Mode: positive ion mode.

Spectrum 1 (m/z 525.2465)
365.1401 → 100 "C22H21O5+"
366.1402 → 28
337.1011 → 12
225.0899 → 4 "C15H13O2+"
183.0813 → 4 "C13H11O+"
262.1193 → 4
233.0496 → 4
338.1163 → 4
354.1981 → 4
522.9441 → 4
321.1438 → 3
477.2853 → 3
311.2414 → 3
339.1264 → 3
375.0854 → 3
367.1079 → 3
487.0406 → 3
337.0478 → 3
347.0340 → 3
183.0982 → 3
283.0005 → 3
381.0577 → 3
238.9899 → 2
226.9235 → 2
297.0124 → 2
366.8966 → 2
367.1314 → 2
343.9797 → 2
Assignment: Best ion formula, uncertain: C30H37O8+. Observed at 82 s.

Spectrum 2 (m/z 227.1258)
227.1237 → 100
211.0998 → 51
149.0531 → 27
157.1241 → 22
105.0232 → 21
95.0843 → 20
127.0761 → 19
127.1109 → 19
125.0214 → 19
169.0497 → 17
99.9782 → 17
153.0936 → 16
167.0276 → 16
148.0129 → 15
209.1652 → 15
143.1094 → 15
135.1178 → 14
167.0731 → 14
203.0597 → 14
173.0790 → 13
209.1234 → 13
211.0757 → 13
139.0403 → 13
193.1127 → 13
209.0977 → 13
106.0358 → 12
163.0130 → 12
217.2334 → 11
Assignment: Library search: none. Formula: undetermined. Mass differences fit C5H8O4 to 95.0843. By mass alone: 157.1241 C9H17O2+. Observed at 131 s.

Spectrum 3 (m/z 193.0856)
193.0844 → 100 "precursor"
97.0638 → 13 "C6H9O+ (C5H4O2 lost)"
177.0939 → 8
175.1095 → 4
Assignment: Best ion formula, uncertain: C11H13O3+. Another ion of the same compound would help confirm this. Observed at 146 s.

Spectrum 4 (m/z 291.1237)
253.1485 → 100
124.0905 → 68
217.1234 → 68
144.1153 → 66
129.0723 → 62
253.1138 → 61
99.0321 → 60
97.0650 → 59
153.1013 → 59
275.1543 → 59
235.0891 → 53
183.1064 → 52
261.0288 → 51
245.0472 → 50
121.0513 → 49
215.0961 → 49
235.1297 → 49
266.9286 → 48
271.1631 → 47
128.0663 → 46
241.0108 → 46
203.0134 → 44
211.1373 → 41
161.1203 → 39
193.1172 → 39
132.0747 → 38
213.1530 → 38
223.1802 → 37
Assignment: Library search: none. Formula: undetermined. Mass differences fit C2H2O3 to 217.1234, C6H10O5 to 129.0723. Observed at 168 s.

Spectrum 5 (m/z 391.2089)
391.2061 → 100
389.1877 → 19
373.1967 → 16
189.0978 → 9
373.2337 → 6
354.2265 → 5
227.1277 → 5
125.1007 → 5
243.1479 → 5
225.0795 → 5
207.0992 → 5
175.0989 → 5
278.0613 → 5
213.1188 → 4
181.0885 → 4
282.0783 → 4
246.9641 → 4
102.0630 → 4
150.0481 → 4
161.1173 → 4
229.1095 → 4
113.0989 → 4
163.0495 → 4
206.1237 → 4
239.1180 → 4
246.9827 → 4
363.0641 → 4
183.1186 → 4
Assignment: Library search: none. Tentative formulas, best first: C17H31N2O8+ (score 0.08, explains 59%). Mass differences fit H2O to 373.1967. Observed at 240 s.

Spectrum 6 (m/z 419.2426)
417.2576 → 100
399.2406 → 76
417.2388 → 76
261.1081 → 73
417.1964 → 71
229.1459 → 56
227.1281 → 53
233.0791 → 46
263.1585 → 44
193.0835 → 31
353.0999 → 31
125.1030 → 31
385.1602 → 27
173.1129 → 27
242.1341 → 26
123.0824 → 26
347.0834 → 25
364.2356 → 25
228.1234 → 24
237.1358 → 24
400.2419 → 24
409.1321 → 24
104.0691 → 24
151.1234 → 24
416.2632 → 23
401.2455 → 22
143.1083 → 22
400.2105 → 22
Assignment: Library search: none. Formula: undetermined. Mass differences fit HF to 399.2406. By mass alone: 143.1083 C8H15O2+, 104.0691 C4H10NO2+. Observed at 281 s.

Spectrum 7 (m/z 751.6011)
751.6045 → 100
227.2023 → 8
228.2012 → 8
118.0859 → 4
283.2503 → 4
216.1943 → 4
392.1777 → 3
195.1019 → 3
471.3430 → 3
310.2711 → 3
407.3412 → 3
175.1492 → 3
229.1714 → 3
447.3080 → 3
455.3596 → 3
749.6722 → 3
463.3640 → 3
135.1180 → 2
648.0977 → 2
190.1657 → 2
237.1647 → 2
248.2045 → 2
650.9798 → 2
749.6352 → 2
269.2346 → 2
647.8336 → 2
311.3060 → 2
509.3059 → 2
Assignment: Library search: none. Formula: undetermined. By mass alone: 135.1180 C10H15+, 118.0859 C5H12NO2+. Observed at 571 s.

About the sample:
Organism: Homo sapiens
Mass spectrometer: maXis
Study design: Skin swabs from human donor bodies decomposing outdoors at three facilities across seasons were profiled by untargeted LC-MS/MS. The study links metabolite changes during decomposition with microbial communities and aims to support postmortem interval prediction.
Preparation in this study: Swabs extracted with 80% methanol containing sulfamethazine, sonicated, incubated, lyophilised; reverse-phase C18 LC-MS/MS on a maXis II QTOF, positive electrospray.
Material: skin swab
Method: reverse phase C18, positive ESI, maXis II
Treatment: decomposition of donor body outdoors
Clinical group: deceased
Extract: 80% methanol
Data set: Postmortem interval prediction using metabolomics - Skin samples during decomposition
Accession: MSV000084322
